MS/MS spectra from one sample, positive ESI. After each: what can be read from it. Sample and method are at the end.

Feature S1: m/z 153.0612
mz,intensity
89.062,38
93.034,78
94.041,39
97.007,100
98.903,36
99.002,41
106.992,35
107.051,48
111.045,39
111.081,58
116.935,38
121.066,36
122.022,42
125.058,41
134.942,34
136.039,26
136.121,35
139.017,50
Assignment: No confident formula. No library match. Retention 0.8 min.

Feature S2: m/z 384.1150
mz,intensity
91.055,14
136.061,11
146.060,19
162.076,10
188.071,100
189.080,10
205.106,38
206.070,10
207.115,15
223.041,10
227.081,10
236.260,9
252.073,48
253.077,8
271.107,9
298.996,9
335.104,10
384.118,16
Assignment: Neutral losses: C5H8O4 to 252.073. [M+H]+ of C14H17N5O8; best candidate, uncertain: S-N6-succinyladenosine, O=C(O)CC(Nc1ncnc2c1ncn2C1OC(CO)C(O)C1O)C(=O)O. A better scan would help confirm this. Confidence 0.50. Retention 1.6 min.
Chance of each structure for C14H17N5O8 [M+H]+: S-N6-succinyladenosine, O=C(O)CC(Nc1ncnc2c1ncn2C1OC(CO)C(O)C1O)C(=O)O (0.50); something else (0.50)

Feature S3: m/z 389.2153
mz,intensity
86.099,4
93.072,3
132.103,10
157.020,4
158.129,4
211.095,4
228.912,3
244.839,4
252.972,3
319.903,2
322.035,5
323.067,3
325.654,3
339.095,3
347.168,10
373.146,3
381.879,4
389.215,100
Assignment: Neutral losses: C3H6 to 347.168. By mass alone: 158.129 C7H16N3O+, 132.103 C6H14NO2+. No confident formula. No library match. Retention 3.0 min.

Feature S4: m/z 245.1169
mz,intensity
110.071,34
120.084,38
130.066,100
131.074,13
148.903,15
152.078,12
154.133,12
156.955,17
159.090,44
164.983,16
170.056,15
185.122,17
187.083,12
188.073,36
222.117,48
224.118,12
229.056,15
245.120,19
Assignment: By mass alone: 110.071 C5H8N3+. No confident formula. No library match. Retention 2.4 min.

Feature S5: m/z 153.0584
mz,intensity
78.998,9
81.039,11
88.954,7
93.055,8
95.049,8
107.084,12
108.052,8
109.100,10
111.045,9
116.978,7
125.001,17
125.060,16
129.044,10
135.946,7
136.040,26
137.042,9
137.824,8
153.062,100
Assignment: By mass alone: 93.055 C3H9O3+. No confident formula. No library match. Retention 0.7 min.

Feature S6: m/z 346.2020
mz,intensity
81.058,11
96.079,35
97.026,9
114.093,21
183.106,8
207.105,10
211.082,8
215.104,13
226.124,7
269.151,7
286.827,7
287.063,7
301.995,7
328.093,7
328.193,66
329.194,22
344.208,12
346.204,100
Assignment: Neutral losses: H2O to 328.193. Fragment formulas: 328.193 C20H26NO3+, 226.124 C15H16NO+, 114.093 C6H12NO+. Ion formula C20H28NO4+; adduct and structure open. Retention 2.6 min.

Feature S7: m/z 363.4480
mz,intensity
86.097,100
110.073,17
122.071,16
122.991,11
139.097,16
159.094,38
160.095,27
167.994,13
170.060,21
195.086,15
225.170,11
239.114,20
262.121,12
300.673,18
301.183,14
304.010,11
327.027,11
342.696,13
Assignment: By mass alone: 122.071 C6H8N3+, 86.097 C5H12N+. No confident formula. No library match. Retention 2.9 min.

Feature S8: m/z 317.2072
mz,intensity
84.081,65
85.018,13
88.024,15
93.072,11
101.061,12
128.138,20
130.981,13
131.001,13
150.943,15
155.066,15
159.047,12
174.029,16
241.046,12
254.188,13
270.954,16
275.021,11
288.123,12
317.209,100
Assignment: Ion formula probably C15H29N2O5+. A better scan would help confirm this. Retention 2.1 min.

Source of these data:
Organism or sample type: Homo sapiens
Acquired on: maXis 4G
Study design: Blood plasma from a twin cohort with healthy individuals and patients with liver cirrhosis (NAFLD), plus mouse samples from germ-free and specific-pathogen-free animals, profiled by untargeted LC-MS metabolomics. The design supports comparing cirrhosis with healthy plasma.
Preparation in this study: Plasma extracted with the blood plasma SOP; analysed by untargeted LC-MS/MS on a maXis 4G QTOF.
Material: blood plasma
Clinical group: liver cirrhosis
Study: Nobel twin study blood plasma
Tags: blood, serum, twins, NAFLD, Cirrhosis
